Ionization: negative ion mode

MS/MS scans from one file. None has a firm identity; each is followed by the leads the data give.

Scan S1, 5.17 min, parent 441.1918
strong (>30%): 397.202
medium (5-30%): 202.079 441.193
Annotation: The ion is C25H29O7-. Estimated probability 1.00.
Peaks: 397.202 C24H29O5-; 441.193 C25H29O7- (precursor)

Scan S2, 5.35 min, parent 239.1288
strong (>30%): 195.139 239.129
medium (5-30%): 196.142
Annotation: C13H19O4-; most likely C13H20O4 as [M-H]-. No structure assigned. Estimated probability 0.98.
Peaks: 195.139 C12H19O2-; 239.129 C13H19O4- (precursor)

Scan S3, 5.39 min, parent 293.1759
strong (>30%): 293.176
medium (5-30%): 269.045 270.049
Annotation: The ion is C17H25O4-. This scan alone may not settle the call.

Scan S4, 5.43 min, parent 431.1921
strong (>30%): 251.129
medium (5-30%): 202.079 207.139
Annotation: The ion is C20H31O10-. Estimated probability 0.97.
Peaks: 207.139 C13H19O2-; 251.129 C14H19O4-

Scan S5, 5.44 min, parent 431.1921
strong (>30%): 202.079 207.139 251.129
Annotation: The ion is C20H31O10-. Estimated probability 0.97.
Peaks: 207.139 C13H19O2-; 251.129 C14H19O4-

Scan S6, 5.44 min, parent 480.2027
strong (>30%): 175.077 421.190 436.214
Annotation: C27H30NO7-; most likely C27H31NO7 as [M-H]-. No structure assigned. Estimated probability 0.85.
Peaks: 175.077 C11H11O2-; 421.190 C25H27NO5-•; 436.214 C26H30NO5-

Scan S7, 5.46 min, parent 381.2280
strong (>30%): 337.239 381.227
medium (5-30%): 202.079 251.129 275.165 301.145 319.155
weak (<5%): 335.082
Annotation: Tentative composition C21H33O6-. Estimated probability 0.84.
Peaks: 251.129 C14H19O4-; 275.165 C17H23O3-; 301.145 C18H21O4-; 319.155 C18H23O5-; 337.239 C20H33O4-; 381.227 C21H33O6- (precursor)

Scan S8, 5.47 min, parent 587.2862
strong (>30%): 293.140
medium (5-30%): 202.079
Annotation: The ion is C32H43O10-. Estimated probability 0.96.
Peaks: 293.140 C16H21O5-

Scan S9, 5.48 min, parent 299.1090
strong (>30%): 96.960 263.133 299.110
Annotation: Tentative composition C12H24ClO4S-. Estimated probability 0.58.
Peaks: 96.960 HO4S-; 263.133 C12H23O4S-; 299.110 C12H24ClO4S- (precursor)

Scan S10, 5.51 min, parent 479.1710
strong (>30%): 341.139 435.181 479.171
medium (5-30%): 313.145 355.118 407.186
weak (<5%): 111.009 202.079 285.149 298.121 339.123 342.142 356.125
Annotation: C27H27O8-; most likely C27H28O8 as [M-H]-. No structure assigned. Estimated probability 0.75.
Peaks: 313.145 C19H21O4-; 341.139 C20H21O5-; 355.118 C20H19O6-; 407.186 C25H27O5-; 435.181 C26H27O6-; 479.171 C27H27O8- (precursor)

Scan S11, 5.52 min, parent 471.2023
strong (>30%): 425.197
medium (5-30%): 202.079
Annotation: The ion is C26H31O8-. Estimated probability 1.00.
Peaks: 425.197 C25H29O6-

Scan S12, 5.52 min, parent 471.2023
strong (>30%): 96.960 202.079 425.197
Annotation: Tentative composition C26H31O8-. Estimated probability 0.83.
Peaks: 425.197 C25H29O6-

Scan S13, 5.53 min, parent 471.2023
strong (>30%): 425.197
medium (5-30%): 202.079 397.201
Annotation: The ion is C26H31O8-. Estimated probability 1.00.
Peaks: 397.201 C24H29O5-; 425.197 C25H29O6-

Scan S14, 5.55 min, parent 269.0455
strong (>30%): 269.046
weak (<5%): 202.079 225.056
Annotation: C15H9O5-; most likely C15H10O5 as [M-H]-. No structure assigned.

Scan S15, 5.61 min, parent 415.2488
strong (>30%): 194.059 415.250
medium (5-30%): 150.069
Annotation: C25H35O5-; most likely C25H36O5 as [M-H]-. No structure assigned. Class: Prenol lipids. Estimated probability 0.98.
Candidates for C25H36O5 [M-H]-, with the chance of each: 21% CC(=CCC1(C)C(=O)C(C)=C(O)C(C(=O)O)=C1C)CCC=C(C)CCC1OC1(C)C; 4% COC(=O)C1=C(C)C(C)(CC=C(C)CCC=C(C)CCC2OC2(C)C)C(=O)C=C1O; 3% CC1=C2OC3(CC2(C)C(C)=C(C(=O)O)C1=O)C(C)CCC1C(C)(C)C(O)CCC13C; 72% other
Peaks: 150.069 C9H10O2-•; 194.059 C10H10O4-•; 415.250 C25H35O5- (precursor)

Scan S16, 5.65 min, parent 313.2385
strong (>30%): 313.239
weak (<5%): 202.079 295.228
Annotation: C18H33O4-; most likely C18H34O4 as [M-H]-. No structure assigned. This scan alone may not settle the call. Estimated probability 0.85.
Peaks: 295.228 C18H31O3-; 313.239 C18H33O4- (precursor)

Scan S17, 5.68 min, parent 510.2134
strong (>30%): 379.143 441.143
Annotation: Tentative composition C28H32NO8-. Estimated probability 0.83.
Peaks: 379.143 C22H21NO5-•; 441.143 C23H23NO8-•

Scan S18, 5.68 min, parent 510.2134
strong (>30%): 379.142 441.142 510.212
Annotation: Tentative composition C28H32NO8-. Estimated probability 0.83.
Peaks: 379.142 C22H21NO5-•; 441.142 C23H23NO8-•; 510.212 C28H32NO8- (precursor)

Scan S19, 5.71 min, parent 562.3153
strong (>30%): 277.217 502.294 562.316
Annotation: C27H49NO9P-; most likely C26H48NO7P as [M+HCOO]-. No structure assigned. Class: Glycerophospholipids. Estimated probability 0.96.
Peaks: 277.217 C18H29O2-; 502.294 C25H45NO7P-; 562.316 C27H49NO9P- (precursor)

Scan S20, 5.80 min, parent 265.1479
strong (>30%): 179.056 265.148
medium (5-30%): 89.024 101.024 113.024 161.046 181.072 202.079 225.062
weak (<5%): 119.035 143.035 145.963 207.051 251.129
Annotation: The ion is C12H25O4S-. This scan alone may not settle the call.

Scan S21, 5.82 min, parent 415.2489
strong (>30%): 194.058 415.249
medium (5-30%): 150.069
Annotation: C25H35O5-; most likely C25H36O5 as [M-H]-. No structure assigned. Class: Prenol lipids. Estimated probability 0.98.
Candidates for C25H36O5 [M-H]-, with the chance of each: 21% CC(=CCC1(C)C(=O)C(C)=C(O)C(C(=O)O)=C1C)CCC=C(C)CCC1OC1(C)C; 4% COC(=O)C1=C(C)C(C)(CC=C(C)CCC=C(C)CCC2OC2(C)C)C(=O)C=C1O; 3% CC1=C2OC3(CC2(C)C(C)=C(C(=O)O)C1=O)C(C)CCC1C(C)(C)C(O)CCC13C; 72% other
Peaks: 150.069 C9H10O2-•; 194.058 C10H10O4-•; 415.249 C25H35O5- (precursor)

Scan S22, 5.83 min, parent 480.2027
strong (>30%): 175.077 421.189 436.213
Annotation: C27H30NO7-; most likely C27H31NO7 as [M-H]-. No structure assigned. Estimated probability 0.85.
Peaks: 175.077 C11H11O2-; 421.189 C25H27NO5-•; 436.213 C26H30NO5-

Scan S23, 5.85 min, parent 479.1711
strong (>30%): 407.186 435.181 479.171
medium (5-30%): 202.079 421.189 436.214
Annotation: C27H27O8-; most likely C27H28O8 as [M-H]-. No structure assigned. Estimated probability 0.77.
Candidates for C27H28O8 [M-H]-, with the chance of each: 21% COc1cc(C(C(=O)O)=C(CC2CCCCC2)C(=O)c2ccc3c(c2)OCCO3)cc2c1OCO2; 9% CC(C)(O)C1Cc2cc(C=C3OC(=O)C(c4cc5c(cc4O)OC(C)(C)C(O)C5)=C3O)ccc2O1; 70% other
Peaks: 407.186 C25H27O5-; 435.181 C26H27O6-; 479.171 C27H27O8- (precursor)

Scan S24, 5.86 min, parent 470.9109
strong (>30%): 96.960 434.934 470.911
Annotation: Reads as inorganic or metal-containing ion. This scan alone may not settle the call. Estimated probability 0.78.

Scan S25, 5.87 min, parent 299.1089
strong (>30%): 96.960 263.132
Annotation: Tentative composition C12H24ClO4S-. Estimated probability 0.58.
Peaks: 96.960 HO4S-; 263.132 C12H23O4S-

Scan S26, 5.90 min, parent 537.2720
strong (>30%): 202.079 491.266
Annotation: Tentative composition C29H37N4O6-. Estimated probability 0.84.
Peaks: 491.266 C28H35N4O4-

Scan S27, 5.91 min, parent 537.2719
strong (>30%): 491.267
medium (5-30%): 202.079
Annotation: Tentative composition C29H37N4O6-. Estimated probability 0.84.
Peaks: 491.267 C28H35N4O4-

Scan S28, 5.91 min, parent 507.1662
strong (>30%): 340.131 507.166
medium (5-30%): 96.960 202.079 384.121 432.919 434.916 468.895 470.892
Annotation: C28H27O9-; most likely C28H28O9 as [M-H]-. No structure assigned. This scan alone may not settle the call. Estimated probability 0.72.
Peaks: 340.131 C20H20O5-•; 384.121 C21H20O7-•; 507.166 C28H27O9- (precursor)

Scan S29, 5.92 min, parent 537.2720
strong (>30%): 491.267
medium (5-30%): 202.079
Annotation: Tentative composition C29H37N4O6-. Estimated probability 0.84.
Peaks: 491.267 C28H35N4O4-
